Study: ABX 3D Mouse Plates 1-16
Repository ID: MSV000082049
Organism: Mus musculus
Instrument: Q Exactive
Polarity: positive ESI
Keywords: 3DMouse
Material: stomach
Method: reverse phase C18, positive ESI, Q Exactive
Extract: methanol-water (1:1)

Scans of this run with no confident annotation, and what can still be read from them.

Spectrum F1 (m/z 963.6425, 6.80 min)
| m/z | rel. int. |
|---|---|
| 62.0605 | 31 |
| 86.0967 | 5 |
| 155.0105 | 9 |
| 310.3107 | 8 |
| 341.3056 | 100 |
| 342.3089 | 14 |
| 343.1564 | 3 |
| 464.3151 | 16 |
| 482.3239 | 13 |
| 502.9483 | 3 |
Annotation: Ion formula probably C46H97N2O14P2+. Class: Glycerophospholipids. Confidence 0.89.
Annotated peaks: 62.0605: C2H8NO+; 86.0967: C5H12N+; 155.0105: C3H8O5P+; 310.3107: C20H40NO+; 341.3056: C21H41O3+; 482.3239: C23H49NO7P+

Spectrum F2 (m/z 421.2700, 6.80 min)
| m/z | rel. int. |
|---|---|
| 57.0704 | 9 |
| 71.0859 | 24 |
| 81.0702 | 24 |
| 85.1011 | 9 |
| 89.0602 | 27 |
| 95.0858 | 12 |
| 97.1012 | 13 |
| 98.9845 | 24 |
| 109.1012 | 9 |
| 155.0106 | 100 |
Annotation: Ion formula probably C21H42O6P+. A better scan would help confirm this. Confidence 0.68.
Annotated peaks: 57.0704: C4H9+; 71.0859: C5H11+; 81.0702: C6H9+; 85.1011: C6H13+; 95.0858: C7H11+; 97.1012: C7H13+; 98.9845: H4O4P+; 109.1012: C8H13+; 155.0106: C3H8O5P+

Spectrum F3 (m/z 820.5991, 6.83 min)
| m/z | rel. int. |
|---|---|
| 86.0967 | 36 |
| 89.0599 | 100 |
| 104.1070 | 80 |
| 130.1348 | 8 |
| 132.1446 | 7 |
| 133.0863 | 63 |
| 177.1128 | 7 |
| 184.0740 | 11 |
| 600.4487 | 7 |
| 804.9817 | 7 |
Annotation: Ion formula probably C40H86NO15+. Confidence 0.65.
Annotated peaks: 89.0599: C4H9O2+; 133.0863: C6H13O3+; 177.1128: C8H17O4+; 184.0740: C9H12O4+•

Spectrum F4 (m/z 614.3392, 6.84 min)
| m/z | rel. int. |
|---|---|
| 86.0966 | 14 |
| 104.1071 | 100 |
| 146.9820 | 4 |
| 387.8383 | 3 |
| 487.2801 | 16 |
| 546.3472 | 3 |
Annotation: Small ions: 104.1071 C5H14NO+, 86.0966 C5H12N+. Formula: undetermined. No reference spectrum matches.

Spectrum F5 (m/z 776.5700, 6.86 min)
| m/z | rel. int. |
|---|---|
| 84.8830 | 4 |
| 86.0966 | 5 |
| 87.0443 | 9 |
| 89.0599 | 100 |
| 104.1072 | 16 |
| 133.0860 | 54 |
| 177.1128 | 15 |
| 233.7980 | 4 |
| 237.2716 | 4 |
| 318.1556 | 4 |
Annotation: Ion formula probably C38H82NO14+. Confidence 0.59.
Annotated peaks: 87.0443: C4H7O2+; 89.0599: C4H9O2+; 133.0860: C6H13O3+; 177.1128: C8H17O4+; 318.1556: C14H24NO7+
Ranked candidates for C38H78O14 [M+NH4]+: CCCCCCCCCCCCOCCOCCOCCOCCOCCOCCOCCOCCOCCOCCOCCOCCOCCO: 46%; none of these: 54%

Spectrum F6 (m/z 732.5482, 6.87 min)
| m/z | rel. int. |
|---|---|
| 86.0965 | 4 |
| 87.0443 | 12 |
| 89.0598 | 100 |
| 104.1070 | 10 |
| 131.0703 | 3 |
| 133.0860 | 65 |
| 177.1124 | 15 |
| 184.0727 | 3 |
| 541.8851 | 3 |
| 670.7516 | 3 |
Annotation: Tentatively CCCCCCCCCCCCOCCOCCOCCOCCOCCOCCOCCOCCOCCOCCOCCOCCO or a related isomer (C36H74O13, [M+NH4]+). Class: Organooxygen compounds. Confidence 0.59.
Annotated peaks: 87.0443: C4H7O2+; 89.0598: C4H9O2+; 133.0860: C6H13O3+; 177.1124: C8H17O4+
Ranked candidates for C36H74O13 [M+NH4]+: CCCCCCCCCCCCOCCOCCOCCOCCOCCOCCOCCOCCOCCOCCOCCOCCO: 59%; CCCCCCCCCCCCC(O)COCCOCCOCCOCCOCCOCCOCCOCCOCCOCCOCCO: 3%; none of these: 38%

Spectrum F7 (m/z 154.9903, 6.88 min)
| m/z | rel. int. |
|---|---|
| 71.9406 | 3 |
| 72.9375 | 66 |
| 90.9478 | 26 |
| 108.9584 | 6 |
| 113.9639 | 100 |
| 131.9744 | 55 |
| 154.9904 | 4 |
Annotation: Likely inorganic or metal-containing ion. Confidence 0.80.

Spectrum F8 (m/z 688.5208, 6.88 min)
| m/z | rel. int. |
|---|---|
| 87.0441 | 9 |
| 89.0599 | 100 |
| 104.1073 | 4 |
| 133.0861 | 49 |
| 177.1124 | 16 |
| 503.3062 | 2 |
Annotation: C34H74NO12+; most likely C34H70O12 as [M+NH4]+. No structure assigned. Class: Organooxygen compounds. Confidence 0.88.
Annotated peaks: 87.0441: C4H7O2+; 89.0599: C4H9O2+; 133.0861: C6H13O3+; 177.1124: C8H17O4+
Ranked candidates for C34H70O12 [M+NH4]+: CCCCCCCCCCCCOCCOCCOCCOCCOCCOCCOCCOCCOCCOCCOCCO: 36%; CCCCCCCCCCC(C)OCCOCCOCCOCCOCCOCCOCCOCCOCCOCCOCCO (in silico): 4%; none of these: 60%

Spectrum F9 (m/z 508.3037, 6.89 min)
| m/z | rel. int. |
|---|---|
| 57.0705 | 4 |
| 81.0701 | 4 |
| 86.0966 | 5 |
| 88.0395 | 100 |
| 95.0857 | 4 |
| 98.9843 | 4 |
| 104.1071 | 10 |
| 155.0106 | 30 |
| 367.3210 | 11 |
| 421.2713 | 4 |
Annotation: Ion formula probably C24H47NO8P+. Confidence 0.81.
Annotated peaks: 57.0705: C4H9+; 86.0966: C5H12N+; 88.0395: C3H6NO2+; 95.0857: C7H11+; 98.9843: H4O4P+; 104.1071: C5H14NO+; 155.0106: C3H8O5P+; 367.3210: C23H43O3+; 421.2713: C21H42O6P+ loss of C3H5NO2

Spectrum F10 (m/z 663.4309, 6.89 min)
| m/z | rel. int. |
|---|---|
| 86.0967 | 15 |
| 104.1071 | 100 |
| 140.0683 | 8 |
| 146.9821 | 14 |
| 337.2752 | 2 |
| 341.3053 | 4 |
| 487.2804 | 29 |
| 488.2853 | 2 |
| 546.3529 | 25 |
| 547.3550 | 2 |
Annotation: Ion formula probably C31H65N2NaO9P+. This ion alone may not settle the call. Confidence 0.56.
Annotated peaks: 86.0967: C5H12N+; 104.1071: C5H14NO+; 140.0683: C5H11NNaO2+; 146.9821: C2H5NaO4P+; 546.3529: C26H54NNaO7P+

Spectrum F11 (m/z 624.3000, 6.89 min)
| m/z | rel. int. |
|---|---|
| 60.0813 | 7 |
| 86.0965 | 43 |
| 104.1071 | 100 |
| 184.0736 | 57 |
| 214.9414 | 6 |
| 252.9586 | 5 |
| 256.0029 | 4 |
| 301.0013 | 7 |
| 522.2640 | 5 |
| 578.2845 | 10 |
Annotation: Small ions: 104.1071 C5H14NO+, 86.0965 C5H12N+, 60.0813 C3H10N+. Formula: undetermined. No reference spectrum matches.

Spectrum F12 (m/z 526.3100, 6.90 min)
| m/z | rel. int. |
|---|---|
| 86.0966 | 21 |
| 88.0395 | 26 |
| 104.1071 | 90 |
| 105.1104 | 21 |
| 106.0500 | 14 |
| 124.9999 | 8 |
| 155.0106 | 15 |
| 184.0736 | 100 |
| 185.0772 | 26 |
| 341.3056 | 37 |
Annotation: Small ions: 106.0500 C3H8NO3+, 104.1071 C5H14NO+, 88.0395 C3H6NO2+, 86.0966 C5H12N+. Formula: undetermined. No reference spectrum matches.

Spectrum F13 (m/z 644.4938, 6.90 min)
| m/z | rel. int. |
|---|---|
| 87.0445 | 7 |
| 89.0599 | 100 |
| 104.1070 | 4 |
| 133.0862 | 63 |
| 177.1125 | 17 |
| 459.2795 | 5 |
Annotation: C32H70NO11+; most likely C32H66O11 as [M+NH4]+. No structure assigned. Class: Organooxygen compounds. Confidence 0.89.
Annotated peaks: 87.0445: C4H7O2+; 89.0599: C4H9O2+; 133.0862: C6H13O3+; 177.1125: C8H17O4+; 459.2795: C20H43O11+
Ranked candidates for C32H66O11 [M+NH4]+: CCCCCCCCCCCCOCCOCCOCCOCCOCCOCCOCCOCCOCCOCCO: 37%; CC(C)CC(C)CC(CC(C)C)OCCOCCOCCOCCOCCOCCOCCOCCOCCOCCO: 6%; CCCCCCCCCCC(C)OCCOCCOCCOCCOCCOCCOCCOCCOCCOCCO (in silico): 4%; none of these: 53%

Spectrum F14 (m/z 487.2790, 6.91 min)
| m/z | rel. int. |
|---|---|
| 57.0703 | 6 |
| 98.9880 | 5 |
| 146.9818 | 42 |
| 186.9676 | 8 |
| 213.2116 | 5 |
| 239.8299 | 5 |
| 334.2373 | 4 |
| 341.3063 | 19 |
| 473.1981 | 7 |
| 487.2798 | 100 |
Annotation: Ion formula probably C23H45NaO7P+. A better scan would help confirm this. Confidence 0.89.
Annotated peaks: 57.0703: C4H9+; 146.9818: C2H5NaO4P+; 341.3063: C21H41O3+; 487.2798: precursor

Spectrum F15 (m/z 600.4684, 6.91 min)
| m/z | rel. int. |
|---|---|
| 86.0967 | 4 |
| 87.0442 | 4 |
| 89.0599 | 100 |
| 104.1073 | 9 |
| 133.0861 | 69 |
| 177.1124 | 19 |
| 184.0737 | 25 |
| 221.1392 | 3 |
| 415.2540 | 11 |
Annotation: [M+NH4]+ of C30H62O10; probably Polidocanol, CCCCCCCCCCCCOCCOCCOCCOCCOCCOCCOCCOCCOCCO or a near isomer. Class: Organooxygen compounds. Confidence 0.86.
Annotated peaks: 87.0442: C4H7O2+; 89.0599: C4H9O2+; 133.0861: C6H13O3+; 177.1124: C8H17O4+; 184.0737: C9H12O4+•; 415.2540: C18H39O10+
Ranked candidates for C30H62O10 [M+NH4]+: Polidocanol, CCCCCCCCCCCCOCCOCCOCCOCCOCCOCCOCCOCCOCCO: 86%; none of these: 14%

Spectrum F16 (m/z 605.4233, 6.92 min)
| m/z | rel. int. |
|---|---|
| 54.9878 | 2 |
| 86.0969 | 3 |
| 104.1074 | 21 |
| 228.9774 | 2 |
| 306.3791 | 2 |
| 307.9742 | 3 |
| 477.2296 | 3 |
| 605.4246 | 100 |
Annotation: Ion formula probably C35H58N4NaOS+. A better scan would help confirm this. Confidence 0.72.
Annotated peaks: 86.0969: C5H12N+; 104.1074: C5H14NO+; 605.4246: precursor

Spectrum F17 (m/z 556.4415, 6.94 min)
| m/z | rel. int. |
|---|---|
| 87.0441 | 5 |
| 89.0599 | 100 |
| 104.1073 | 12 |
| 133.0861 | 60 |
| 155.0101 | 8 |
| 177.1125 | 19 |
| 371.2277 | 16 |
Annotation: [M+NH4]+ of C28H58O9; probably Octaethylene glycol monododecyl ether, CCCCCCCCCCCCOCCOCCOCCOCCOCCOCCOCCOCCO or a near isomer. Class: Organooxygen compounds. Confidence 0.73.
Annotated peaks: 87.0441: C4H7O2+; 89.0599: C4H9O2+; 133.0861: C6H13O3+; 177.1125: C8H17O4+; 371.2277: C16H35O9+
Ranked candidates for C28H58O9 [M+NH4]+: Octaethylene glycol monododecyl ether, CCCCCCCCCCCCOCCOCCOCCOCCOCCOCCOCCOCCO: 73%; none of these: 27%

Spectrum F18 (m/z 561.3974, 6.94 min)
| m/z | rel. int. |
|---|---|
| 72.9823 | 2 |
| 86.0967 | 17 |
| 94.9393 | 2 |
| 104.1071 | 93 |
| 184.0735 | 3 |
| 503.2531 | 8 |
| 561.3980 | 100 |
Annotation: Small ions: 104.1071 C5H14NO+, 86.0967 C5H12N+. Formula: undetermined. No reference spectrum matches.

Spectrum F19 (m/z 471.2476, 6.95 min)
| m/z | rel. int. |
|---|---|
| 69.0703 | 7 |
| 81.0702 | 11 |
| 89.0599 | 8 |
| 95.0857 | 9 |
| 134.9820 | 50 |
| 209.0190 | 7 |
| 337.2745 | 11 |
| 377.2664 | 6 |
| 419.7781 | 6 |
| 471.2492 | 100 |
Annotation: Tentatively CCCCCC=CCC=CCCCCCCCC(=O)OCC(O)COP(=O)(O)OC or a related isomer (C22H41O7P, [M+Na]+). Confidence 0.53.
Annotated peaks: 69.0703: C5H9+; 81.0702: C6H9+; 89.0599: C4H9O2+; 95.0857: C7H11+; 134.9820: CH5NaO4P+; 209.0190: C4H11NaO6P+; 337.2745: C21H37O3+; 377.2664: C21H38NaO4+ loss of CH3O3P; 471.2492: precursor
Ranked candidates for C22H41O7P [M+Na]+: CCCCCC=CCC=CCCCCCCCC(=O)OCC(O)COP(=O)(O)OC: 53%; CCCCCC=CCC=CCCCCCCCC(=O)OC(CO)COP(=O)(O)OC (in silico): 6%; none of these: 41%

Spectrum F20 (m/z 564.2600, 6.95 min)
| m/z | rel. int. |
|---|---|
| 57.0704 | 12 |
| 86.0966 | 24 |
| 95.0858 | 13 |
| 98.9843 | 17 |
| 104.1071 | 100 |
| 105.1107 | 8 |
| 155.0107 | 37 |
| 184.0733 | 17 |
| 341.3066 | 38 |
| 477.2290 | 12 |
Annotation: Small ions: 104.1071 C5H14NO+, 95.0858 C7H11+, 86.0966 C5H12N+, 57.0704 C4H9+. Candidate ion formulas, none certain: C27H43NNaO8S+ (score 0.20, explains 85%). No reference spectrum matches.

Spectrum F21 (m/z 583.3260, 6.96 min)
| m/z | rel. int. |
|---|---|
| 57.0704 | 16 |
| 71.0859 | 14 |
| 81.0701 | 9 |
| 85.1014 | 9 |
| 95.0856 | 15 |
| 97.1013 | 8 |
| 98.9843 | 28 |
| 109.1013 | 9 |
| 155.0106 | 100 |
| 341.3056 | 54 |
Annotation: Likely the lipid LPI 18:0 (C27H53O12P, [M+H-H2O]+). Confidence 0.81.
Annotated peaks: 57.0704: C4H9+; 71.0859: C5H11+; 81.0701: C6H9+; 85.1014: C6H13+; 95.0856: C7H11+; 97.1013: C7H13+; 98.9843: H4O4P+; 109.1013: C8H13+; 155.0106: C3H8O5P+; 341.3056: C21H41O3+

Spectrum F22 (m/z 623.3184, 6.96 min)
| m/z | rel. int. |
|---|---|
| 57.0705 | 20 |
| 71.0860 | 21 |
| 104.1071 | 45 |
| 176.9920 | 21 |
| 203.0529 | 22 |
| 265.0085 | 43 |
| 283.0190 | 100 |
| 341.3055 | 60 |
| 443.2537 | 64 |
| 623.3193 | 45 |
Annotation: Likely the lipid LPI 18:0 (C27H53O12P, [M+Na]+). Confidence 0.75.
Annotated peaks: 57.0705: C4H9+; 71.0860: C5H11+; 176.9920: C3H7NaO5P+; 203.0529: C6H12NaO6+; 265.0085: C6H11NaO8P+; 283.0190: C6H13NaO9P+; 341.3055: C21H41O3+; 443.2537: C21H41NaO6P+; 623.3193: precursor

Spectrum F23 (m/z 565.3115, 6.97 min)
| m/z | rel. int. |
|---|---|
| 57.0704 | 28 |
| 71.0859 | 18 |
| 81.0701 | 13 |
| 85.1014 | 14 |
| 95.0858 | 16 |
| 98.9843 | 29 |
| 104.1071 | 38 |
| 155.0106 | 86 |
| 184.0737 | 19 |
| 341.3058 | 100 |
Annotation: Small ions: 104.1071 C5H14NO+, 95.0858 C7H11+, 85.1014 C6H13+, 81.0701 C6H9+, 71.0859 C5H11+, 57.0704 C4H9+. Formula: undetermined. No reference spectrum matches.

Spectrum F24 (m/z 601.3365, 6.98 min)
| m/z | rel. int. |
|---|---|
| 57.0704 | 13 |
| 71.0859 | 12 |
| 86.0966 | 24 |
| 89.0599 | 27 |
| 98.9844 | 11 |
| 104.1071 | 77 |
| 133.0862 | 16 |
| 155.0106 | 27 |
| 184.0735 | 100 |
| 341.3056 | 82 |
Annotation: Small ions: 133.0862 C6H13O3+, 104.1071 C5H14NO+, 89.0599 C4H9O2+, 86.0966 C5H12N+, 71.0859 C5H11+, 57.0704 C4H9+. Formula: undetermined. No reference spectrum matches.

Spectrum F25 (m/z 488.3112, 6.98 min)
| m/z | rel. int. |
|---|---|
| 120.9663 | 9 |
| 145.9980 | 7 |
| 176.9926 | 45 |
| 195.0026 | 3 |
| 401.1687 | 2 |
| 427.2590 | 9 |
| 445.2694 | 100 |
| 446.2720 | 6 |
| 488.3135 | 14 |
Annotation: Likely the lipid LPE O-18:1 (C23H48NO6P, [M+Na]+). Confidence 0.72.
Annotated peaks: 145.9980: C2H6NNaO3P+; 176.9926: C3H7NaO5P+; 427.2590: C21H41NaO5P+ loss of C2H7NO; 445.2694: C21H43NaO6P+ loss of C2H5N; 488.3135: precursor

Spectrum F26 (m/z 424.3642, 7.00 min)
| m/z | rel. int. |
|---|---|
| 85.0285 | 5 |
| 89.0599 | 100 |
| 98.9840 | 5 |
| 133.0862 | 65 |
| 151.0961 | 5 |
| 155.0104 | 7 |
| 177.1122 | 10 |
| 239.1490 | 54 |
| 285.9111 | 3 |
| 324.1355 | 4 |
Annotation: [M+NH4]+ of C22H46O6; probably Laureth-5, CCCCCCCCCCCCOCCOCCOCCOCCOCCO or a near isomer. Class: Organooxygen compounds. Confidence 0.76.
Annotated peaks: 85.0285: C4H5O2+; 151.0961: C6H15O4+; 239.1490: C10H23O6+
Ranked candidates for C22H46O6 [M+NH4]+: Laureth-5, CCCCCCCCCCCCOCCOCCOCCOCCOCCO: 48%; CCCCCCCCCCC(C)OCCOCCOCCOCCOCCO: 17%; CCCCCCCCCC(CC)OCCOCCOCCOCCOCCO: 9%; CCCCCCCC(CCCC)OCCOCCOCCOCCOCCO: 4%; none of these: 22%

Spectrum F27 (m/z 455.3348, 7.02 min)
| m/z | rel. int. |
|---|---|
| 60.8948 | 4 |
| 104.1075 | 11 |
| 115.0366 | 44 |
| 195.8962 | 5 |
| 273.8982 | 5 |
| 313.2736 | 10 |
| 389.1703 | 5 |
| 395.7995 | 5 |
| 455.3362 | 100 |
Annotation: Ion formula probably C24H48NaO6+. Confidence 0.72.
Annotated peaks: 115.0366: C3H8NaO3+; 313.2736: C19H37O3+; 455.3362: precursor
Ranked candidates for C24H48O6 [M+Na]+: 3-(2,3-Dihydroxypropoxy)-2-hydroxypropyl stearate, CCCCCCCCCCCCCCCCCC(=O)OCC(O)COCC(O)CO: 10%; none of these: 90%

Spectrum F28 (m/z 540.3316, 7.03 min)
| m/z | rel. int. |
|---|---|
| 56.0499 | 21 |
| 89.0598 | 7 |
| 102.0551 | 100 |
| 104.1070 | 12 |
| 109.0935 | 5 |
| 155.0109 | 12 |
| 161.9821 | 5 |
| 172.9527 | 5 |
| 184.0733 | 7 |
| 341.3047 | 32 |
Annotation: C25H51NO9P+; most likely C25H50NO9P as [M+H]+. No structure assigned. Class: Glycerophospholipids. Confidence 0.97.
Annotated peaks: 56.0499: C3H6N+; 89.0598: C4H9O2+; 102.0551: C4H8NO2+; 104.1070: C5H14NO+; 155.0109: C3H8O5P+; 184.0733: C5H15NO4P+; 341.3047: C21H41O3+
Ranked candidates for C25H50NO9P [M+H]+: CCCCCCCCCCCCCCCCCC(=O)OCC(O)COP(=O)(O)OC(C)C(N)C(=O)O: 28%; CCCCCCCCCCCCCCCCCC(=O)OCC(O)COP(=O)(O)OCC(NC)C(=O)O: 9%; CCCCCCCCCCCCCCCCCC(=O)OCC(O)COP(=O)(O)OCC(N)C(=O)OC: 3%; none of these: 60%

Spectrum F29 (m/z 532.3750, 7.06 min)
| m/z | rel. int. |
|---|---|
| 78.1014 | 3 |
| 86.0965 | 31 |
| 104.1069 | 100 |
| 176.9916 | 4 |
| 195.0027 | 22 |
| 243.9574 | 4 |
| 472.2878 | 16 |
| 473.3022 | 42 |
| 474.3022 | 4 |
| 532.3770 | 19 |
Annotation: Likely the lipid LPC O-18:0 (C26H56NO6P, [M+Na]+). Confidence 0.81.
Annotated peaks: 86.0965: C5H12N+; 104.1069: C5H14NO+; 195.0027: C3H9NaO6P+; 473.3022: C23H47NaO6P+ loss of C3H9N; 532.3770: precursor

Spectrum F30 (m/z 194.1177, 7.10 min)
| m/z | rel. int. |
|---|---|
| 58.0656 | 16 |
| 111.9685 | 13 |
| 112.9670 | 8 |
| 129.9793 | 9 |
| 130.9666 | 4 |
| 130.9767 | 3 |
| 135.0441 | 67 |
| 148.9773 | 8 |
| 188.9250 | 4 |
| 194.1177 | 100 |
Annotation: C11H16NO2+; most likely C11H16NO2 as [M]+. No structure assigned. Confidence 0.74.
Annotated peaks: 58.0656: C3H8N+; 135.0441: C8H7O2+ loss of C3H9N; 194.1177: precursor
Ranked candidates for C11H16NO2 [M]+: (4-carboxyphenyl)methyl-trimethylazanium, C[N+](C)(C)Cc1ccc(C(=O)O)cc1: 51%; none of these: 49%
